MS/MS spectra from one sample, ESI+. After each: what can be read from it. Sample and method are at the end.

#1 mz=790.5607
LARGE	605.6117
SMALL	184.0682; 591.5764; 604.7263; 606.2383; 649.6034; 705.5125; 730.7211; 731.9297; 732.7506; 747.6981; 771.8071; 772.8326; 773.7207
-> Ion C42H81NO10P+, likely [M+H]+ of C42H80NO10P; structure open. Likely class: Glycerophospholipids. This scan alone may not settle the call. Elutes at 4871 s.

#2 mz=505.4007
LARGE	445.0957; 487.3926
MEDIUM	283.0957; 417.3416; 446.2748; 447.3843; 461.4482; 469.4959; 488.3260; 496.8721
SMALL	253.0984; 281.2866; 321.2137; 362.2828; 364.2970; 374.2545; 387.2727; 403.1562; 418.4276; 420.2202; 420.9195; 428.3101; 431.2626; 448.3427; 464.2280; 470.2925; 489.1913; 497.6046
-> Tentative composition C30H53N2O4+. Elutes at 4883 s.

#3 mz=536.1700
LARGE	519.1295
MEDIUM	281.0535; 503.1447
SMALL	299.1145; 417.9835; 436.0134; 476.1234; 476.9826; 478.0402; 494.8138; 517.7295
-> Likely siloxane background ion. This scan alone may not settle the call. Elutes at 4889 s.

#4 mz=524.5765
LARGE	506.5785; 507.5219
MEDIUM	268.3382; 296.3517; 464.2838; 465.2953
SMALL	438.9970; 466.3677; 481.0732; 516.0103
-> Composition C35H74NO+; not identified further. This scan alone may not settle the call. Elutes at 4892 s.

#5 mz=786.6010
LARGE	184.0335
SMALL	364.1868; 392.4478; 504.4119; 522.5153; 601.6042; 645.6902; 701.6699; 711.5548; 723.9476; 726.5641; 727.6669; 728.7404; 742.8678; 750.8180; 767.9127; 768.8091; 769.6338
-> Tentative composition C44H85NO8P+. Elutes at 4897 s.

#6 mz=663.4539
LARGE	495.2656 [C30H40O4P+]; 551.3287 [C34H48O4P+]
MEDIUM	439.2036 [C26H32O4P+]; 607.3911 [C38H56O4P+]
SMALL	663.4565 [C42H64O4P+ (precursor)]
-> [M+H]+ of C42H63O4P, probably Tris(2,4-di-tert-butylphenyl)phosphate, CC(C)(C)c1ccc(OP(=O)(Oc2ccc(C(C)(C)C)cc2C(C)(C)C)Oc2ccc(C(C)(C)C)cc2C(C)(C)C)c(C(C)(C)C)c1. Likely class: Organic phosphoric acids and derivatives. Elutes at 4906 s.
Possible structures for C42H63O4P [M+H]+ (probability): Tris(2,4-di-tert-butylphenyl)phosphate, CC(C)(C)c1ccc(OP(=O)(Oc2ccc(C(C)(C)C)cc2C(C)(C)C)Oc2ccc(C(C)(C)C)cc2C(C)(C)C)c(C(C)(C)C)c1 0.80; tris(3,5-ditert-butylphenyl) phosphate, CC(C)(C)c1cc(OP(=O)(Oc2cc(C(C)(C)C)cc(C(C)(C)C)c2)Oc2cc(C(C)(C)C)cc(C(C)(C)C)c2)cc(C(C)(C)C)c1 0.04; not listed 0.16

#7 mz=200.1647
LARGE	116.1071 [C6H14NO+]; 139.1230; 158.1177 [C8H16NO2+]; 200.1648 [C11H22NO2+ (precursor)]
MEDIUM	98.0965 [C6H12N+]; 140.1069 [C8H14NO+]; 140.1264
SMALL	97.0759; 99.0806; 157.1342; 158.1526; 182.1176; 182.1534
-> Ion C11H22NO2+, likely [M+H]+ of C11H21NO2; structure open. Elutes at 4908 s.

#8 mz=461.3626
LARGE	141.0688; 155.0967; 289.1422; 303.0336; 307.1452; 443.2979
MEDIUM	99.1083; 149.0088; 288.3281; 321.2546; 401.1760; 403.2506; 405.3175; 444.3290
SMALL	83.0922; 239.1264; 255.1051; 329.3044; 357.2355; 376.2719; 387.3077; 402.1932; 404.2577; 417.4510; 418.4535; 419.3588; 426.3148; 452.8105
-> Tentative composition C29H49O4+. This scan alone may not settle the call. Some main peaks are unassigned, so the spectrum may be mixed. Elutes at 4909 s.

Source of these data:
Organism or sample type: Homo sapiens
Instrument: LTQ Orbitrap Velos
Study design: Lipidomics of primary human airway epithelial cells infected with recombinant icMERS-CoV or mock-treated, sampled over a 0 to 48 h time course. The design compares infected with time-matched mock cells to define the host lipid response.
Time: 36 h
Method: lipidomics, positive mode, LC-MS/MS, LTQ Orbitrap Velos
Extract: MPLEx chloroform/methanol, lipid phase
Material: primary human airway epithelial cells
Treatment: icMERS-CoV infection
Study: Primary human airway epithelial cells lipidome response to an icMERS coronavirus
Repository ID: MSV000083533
